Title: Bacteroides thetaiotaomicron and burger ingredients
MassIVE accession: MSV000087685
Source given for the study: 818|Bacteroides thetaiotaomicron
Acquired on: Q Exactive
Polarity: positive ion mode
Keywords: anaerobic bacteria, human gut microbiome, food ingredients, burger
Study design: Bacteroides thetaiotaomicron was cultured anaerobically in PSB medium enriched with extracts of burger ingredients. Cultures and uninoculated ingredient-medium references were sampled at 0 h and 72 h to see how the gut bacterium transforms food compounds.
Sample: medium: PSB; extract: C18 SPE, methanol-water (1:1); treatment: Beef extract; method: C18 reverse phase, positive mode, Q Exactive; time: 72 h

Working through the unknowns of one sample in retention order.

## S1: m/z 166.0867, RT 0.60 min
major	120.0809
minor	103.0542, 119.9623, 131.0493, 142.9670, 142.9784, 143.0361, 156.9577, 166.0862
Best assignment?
Composition C9H12NO2+; not identified further. This scan alone may not settle the call.
Peak assignments: m/z 166.0862 precursor; m/z 120.0809 C8H10N+ (CH2O2 lost)

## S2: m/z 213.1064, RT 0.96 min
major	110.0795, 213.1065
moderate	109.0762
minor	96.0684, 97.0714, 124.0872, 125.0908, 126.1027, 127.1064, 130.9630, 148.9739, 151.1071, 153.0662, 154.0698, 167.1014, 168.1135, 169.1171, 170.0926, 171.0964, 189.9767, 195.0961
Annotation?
Composition C9H14N3O3+; not identified further. The selected precursor is its M+1 isotope peak.

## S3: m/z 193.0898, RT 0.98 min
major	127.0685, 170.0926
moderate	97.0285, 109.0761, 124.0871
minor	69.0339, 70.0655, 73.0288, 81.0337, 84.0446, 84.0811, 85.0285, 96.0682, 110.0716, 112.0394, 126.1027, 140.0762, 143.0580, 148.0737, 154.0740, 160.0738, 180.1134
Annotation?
Fragments with one fitting formula: 73.0288 C3H5O2+.
